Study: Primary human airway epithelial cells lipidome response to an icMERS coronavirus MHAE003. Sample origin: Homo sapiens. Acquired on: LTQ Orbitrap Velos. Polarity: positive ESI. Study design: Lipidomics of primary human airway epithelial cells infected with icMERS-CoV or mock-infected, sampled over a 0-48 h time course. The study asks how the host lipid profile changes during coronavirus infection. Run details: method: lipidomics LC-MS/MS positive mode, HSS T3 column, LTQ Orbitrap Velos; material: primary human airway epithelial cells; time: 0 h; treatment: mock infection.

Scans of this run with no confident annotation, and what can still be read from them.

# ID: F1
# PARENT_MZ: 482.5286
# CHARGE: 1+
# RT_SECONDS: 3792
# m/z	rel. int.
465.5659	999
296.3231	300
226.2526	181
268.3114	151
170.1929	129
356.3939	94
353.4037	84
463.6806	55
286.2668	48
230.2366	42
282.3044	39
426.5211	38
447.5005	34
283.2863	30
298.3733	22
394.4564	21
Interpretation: Best ion formula, uncertain: C32H68NO+. This scan alone may not settle the call. Much of the strong signal is not assigned to this ion.

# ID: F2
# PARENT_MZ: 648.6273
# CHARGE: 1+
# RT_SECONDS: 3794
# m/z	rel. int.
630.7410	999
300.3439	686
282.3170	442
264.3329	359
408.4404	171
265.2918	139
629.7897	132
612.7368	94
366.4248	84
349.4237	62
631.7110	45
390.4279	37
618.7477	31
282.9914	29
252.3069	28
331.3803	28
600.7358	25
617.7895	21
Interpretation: Ion formula C42H82NO3+; adduct and structure open. This scan alone may not settle the call. Much of the strong signal is not assigned to this ion.

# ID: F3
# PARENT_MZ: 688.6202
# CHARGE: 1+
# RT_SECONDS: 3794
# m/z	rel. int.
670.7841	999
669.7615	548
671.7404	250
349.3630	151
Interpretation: Ion formula C42H83NNaO4+; adduct and structure open. Another ion of the same compound would help confirm this.

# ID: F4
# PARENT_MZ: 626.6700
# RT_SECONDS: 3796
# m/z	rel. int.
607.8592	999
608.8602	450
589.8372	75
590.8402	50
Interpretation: Best ion formula, uncertain: C41H86NO2+. The selected precursor is its M+2 isotope peak.

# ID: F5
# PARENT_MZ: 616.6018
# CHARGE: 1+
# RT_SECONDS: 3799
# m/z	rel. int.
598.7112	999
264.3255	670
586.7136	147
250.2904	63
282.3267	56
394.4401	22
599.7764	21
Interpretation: Ion formula C41H78NO2+; adduct and structure open. This scan alone may not settle the call. Much of the strong signal is not assigned to this ion.

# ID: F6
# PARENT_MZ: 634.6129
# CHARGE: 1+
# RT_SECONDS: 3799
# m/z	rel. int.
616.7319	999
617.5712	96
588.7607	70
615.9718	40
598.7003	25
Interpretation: Reads as inorganic or metal-containing ion. Estimated probability 0.80.

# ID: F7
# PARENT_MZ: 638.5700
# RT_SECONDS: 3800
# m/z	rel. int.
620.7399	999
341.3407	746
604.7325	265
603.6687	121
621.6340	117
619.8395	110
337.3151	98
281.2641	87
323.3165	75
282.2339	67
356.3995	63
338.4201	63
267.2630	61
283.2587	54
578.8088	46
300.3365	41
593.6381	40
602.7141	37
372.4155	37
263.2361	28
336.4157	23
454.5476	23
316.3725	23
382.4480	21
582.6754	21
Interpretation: Best ion formula, uncertain: C39H76NO5+.

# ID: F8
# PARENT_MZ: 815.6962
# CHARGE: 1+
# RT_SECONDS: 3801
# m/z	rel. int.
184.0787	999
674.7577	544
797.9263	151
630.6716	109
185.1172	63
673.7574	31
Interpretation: Best ion formula, uncertain: C47H96N2O6P+. Much of the strong signal is not assigned to this ion.

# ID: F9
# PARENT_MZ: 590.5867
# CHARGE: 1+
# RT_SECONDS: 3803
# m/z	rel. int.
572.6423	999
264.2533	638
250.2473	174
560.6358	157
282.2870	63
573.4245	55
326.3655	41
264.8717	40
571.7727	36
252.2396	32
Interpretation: Best ion formula, uncertain: C39H76NO2+. Much of the strong signal is not assigned to this ion.

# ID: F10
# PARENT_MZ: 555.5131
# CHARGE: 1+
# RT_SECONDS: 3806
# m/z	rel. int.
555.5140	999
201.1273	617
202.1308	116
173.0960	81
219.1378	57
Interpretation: Ranked ion formulas (unconfirmed): C38H67O2+ (score 0.74, explains 72%). Assuming C38H67O2+: main product ions: 219.1378 C14H19O2+, 201.1273 C14H17O+, 173.0960 C12H13O+. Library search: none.

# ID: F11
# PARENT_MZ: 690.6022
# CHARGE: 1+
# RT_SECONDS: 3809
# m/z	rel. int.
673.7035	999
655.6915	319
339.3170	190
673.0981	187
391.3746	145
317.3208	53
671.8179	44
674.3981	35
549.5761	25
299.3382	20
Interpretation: Ion formula C43H80NO5+; adduct and structure open. This scan alone may not settle the call. Much of the strong signal is not assigned to this ion.

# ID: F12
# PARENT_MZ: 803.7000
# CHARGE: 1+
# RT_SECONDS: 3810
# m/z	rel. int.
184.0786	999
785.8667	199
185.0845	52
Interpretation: Best ion formula, uncertain: C46H96N2O6P+. Much of the strong signal is not assigned to this ion.

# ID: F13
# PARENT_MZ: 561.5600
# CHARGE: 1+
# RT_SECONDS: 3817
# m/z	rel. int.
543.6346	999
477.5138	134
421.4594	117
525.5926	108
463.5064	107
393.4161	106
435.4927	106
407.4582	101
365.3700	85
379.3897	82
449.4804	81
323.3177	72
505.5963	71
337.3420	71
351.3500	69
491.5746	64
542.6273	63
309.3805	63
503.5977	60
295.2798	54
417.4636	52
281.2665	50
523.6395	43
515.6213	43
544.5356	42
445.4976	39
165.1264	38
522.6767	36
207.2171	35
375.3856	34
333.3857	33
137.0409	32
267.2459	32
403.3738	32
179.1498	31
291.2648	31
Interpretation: Best ion formula, uncertain: C38H73O2+. This scan alone may not settle the call. Much of the strong signal is not assigned to this ion.

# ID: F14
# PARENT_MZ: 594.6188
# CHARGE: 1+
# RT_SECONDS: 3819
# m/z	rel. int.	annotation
295.3371	999	C21H43+
267.3044	882	C19H39+
323.3798	600
296.3333	349	C20H42N+
268.2997	276	C18H38N+
324.3872	249
239.2415	223
576.7361	212
577.7163	196
328.4076	92
300.3473	86
240.2407	52
301.3421	31
Interpretation: Best ion formula, uncertain: C39H80NO2+. Estimated probability 0.52.

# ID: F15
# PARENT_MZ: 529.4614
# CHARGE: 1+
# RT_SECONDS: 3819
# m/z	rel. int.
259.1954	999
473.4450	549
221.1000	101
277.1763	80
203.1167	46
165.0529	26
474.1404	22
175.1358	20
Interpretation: Ion formula C35H61O3+; adduct and structure open. This scan alone may not settle the call. Much of the strong signal is not assigned to this ion.

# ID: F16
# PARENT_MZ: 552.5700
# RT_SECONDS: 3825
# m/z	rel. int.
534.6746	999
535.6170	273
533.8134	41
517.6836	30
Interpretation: Best ion formula, uncertain: C36H74NO2+.
